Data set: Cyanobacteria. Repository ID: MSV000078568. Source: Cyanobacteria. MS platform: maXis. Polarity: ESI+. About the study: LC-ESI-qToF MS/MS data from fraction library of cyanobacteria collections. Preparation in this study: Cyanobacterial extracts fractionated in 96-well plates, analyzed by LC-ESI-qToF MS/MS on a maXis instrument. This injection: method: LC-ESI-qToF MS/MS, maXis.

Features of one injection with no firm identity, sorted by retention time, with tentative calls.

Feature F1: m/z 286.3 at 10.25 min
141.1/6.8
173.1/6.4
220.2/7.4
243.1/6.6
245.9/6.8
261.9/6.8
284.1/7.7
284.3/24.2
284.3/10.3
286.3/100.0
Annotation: Ion formula C18H40NO+; adduct and structure open. This scan alone may not settle the call.

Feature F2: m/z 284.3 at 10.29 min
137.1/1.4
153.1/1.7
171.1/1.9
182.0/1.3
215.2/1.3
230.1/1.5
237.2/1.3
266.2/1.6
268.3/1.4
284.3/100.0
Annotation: Best ion formula, uncertain: C18H38NO+.

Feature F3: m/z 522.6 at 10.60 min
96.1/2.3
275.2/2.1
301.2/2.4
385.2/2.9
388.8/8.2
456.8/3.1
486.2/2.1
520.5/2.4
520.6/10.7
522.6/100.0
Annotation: Best ion formula, uncertain: C36H76N+. This scan alone may not settle the call.

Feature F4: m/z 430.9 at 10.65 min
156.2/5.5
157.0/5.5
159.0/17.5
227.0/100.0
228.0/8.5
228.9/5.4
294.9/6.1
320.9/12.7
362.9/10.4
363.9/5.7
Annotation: Reads as inorganic or metal-containing ion.

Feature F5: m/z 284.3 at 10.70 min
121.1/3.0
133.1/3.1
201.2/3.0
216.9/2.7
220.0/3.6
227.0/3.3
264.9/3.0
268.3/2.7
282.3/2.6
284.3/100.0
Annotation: Best ion formula, uncertain: C18H38NO+.

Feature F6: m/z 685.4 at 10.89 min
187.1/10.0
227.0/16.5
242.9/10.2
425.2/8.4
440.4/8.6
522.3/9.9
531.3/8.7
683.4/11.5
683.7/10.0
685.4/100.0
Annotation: Ion formula C42H63NaO4P+; adduct and structure open. Another ion of the same compound would help confirm this.

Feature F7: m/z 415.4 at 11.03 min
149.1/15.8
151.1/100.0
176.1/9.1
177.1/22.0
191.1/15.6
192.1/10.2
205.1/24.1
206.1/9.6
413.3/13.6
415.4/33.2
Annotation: Best ion formula, uncertain: C28H47O2+.
Ranked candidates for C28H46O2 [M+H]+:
CC(C)=CCCC(C)CCCC(C)CCCC1(C)CCc2cc(O)c(C)c(C)c2O1 14%
CC(C)=CCCC(C)CCCC(C)CCCC1(C)CCc2c(C)c(O)cc(C)c2O1 8%
CC(=CCCC(C)CCCC1(C)CCc2cc(O)c(C)c(C)c2O1)CCCC(C)C 8%
CC(=CCCC1(C)CCc2cc(O)c(C)c(C)c2O1)CCCC(C)CCCC(C)C 8%
CC(=CCCC(C)CCCC1(C)CCc2c(C)c(O)cc(C)c2O1)CCCC(C)C 6%
something else 56%

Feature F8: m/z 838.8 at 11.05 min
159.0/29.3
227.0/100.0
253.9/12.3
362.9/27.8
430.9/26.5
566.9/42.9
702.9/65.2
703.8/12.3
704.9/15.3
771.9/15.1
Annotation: Probably not a sample metabolite as such: salt cluster ion, C12H8O20F6Na11+. This scan alone may not settle the call.
